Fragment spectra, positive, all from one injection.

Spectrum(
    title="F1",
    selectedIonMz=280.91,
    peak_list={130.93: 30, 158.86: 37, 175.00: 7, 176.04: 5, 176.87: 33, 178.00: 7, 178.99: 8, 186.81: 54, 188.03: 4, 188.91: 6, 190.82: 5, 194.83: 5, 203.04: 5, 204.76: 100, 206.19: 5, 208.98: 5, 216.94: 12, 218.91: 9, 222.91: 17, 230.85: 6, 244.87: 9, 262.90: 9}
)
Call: Likely inorganic or metal-containing ion. tR 3.1 min.

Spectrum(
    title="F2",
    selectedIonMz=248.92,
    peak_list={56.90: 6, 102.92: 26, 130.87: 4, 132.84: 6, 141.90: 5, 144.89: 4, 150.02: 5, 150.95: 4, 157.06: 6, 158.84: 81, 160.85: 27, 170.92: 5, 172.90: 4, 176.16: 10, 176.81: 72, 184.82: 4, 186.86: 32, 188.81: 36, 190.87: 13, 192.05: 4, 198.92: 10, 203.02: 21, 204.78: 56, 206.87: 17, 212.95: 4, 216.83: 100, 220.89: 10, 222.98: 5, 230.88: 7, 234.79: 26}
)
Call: Likely inorganic or metal-containing ion. tR 3.0 min.

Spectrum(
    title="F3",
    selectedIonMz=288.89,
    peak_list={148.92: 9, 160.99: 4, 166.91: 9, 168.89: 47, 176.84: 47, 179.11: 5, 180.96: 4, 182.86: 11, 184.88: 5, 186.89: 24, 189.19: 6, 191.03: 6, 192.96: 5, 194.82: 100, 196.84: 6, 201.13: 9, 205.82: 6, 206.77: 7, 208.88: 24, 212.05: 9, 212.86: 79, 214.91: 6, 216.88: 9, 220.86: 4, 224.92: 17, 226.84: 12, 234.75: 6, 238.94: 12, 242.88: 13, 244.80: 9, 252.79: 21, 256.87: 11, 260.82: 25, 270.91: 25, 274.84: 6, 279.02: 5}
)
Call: Likely inorganic or metal-containing ion. tR 3.0 min.

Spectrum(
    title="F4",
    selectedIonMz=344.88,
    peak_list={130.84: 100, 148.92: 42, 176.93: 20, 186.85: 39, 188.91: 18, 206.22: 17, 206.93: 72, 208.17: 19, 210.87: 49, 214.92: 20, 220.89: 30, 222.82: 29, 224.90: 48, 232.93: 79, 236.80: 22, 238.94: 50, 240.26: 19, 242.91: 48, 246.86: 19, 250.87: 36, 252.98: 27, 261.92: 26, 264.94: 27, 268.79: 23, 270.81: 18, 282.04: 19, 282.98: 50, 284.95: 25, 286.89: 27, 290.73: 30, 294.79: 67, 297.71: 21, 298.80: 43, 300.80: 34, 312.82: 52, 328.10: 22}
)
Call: Likely inorganic or metal-containing ion. tR 3.1 min.

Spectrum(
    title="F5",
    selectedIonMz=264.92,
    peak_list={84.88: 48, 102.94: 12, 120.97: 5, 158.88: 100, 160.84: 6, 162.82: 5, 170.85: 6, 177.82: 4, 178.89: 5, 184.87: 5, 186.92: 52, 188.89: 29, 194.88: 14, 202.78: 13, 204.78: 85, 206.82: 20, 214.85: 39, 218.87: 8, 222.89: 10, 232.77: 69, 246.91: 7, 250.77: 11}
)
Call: Likely inorganic or metal-containing ion. tR 3.1 min.

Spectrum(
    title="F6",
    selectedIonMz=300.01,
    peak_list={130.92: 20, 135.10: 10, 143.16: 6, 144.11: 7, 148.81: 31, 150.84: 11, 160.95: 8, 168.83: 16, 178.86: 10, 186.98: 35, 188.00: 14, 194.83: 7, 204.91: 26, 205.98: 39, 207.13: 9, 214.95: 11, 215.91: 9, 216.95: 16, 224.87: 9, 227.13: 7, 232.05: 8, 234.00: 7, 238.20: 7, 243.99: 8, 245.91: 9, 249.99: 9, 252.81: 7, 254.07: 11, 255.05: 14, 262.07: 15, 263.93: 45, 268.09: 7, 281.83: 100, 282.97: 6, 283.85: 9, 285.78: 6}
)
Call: Likely inorganic or metal-containing ion. tR 3.2 min.

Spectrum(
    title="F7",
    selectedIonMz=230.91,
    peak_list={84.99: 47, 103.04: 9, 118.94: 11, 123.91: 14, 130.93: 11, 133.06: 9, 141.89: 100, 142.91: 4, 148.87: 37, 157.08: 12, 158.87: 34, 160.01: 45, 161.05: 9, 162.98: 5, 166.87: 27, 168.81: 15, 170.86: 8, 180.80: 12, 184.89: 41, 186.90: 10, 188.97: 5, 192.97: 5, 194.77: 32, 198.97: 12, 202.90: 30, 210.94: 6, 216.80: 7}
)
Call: Likely inorganic or metal-containing ion. tR 3.1 min.

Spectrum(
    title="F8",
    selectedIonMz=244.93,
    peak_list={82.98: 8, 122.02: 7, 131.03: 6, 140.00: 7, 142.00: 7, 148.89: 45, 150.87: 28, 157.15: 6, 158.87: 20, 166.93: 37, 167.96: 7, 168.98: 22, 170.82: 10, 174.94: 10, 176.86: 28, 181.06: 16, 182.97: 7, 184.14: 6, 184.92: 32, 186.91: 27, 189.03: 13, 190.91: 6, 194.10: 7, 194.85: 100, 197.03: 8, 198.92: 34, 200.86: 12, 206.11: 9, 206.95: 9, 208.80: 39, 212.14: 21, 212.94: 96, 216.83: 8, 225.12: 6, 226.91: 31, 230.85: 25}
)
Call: Likely inorganic or metal-containing ion. tR 3.1 min.

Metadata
Source given for the study: grassland soil
Mass spectrometer: Orbitrap Fusion
Study design: Water extract of grassland soil from a prairie biological station was analysed by LC-MS as a tutorial dataset.
Preparation in this study: Soil extracted with water; analysed by LC-MS on an Orbitrap Fusion.
Extract: water
Method: Orbitrap Fusion
Setting: prairie grassland
Material: soil
Dataset: Konza Prairie soil LCMS analysis
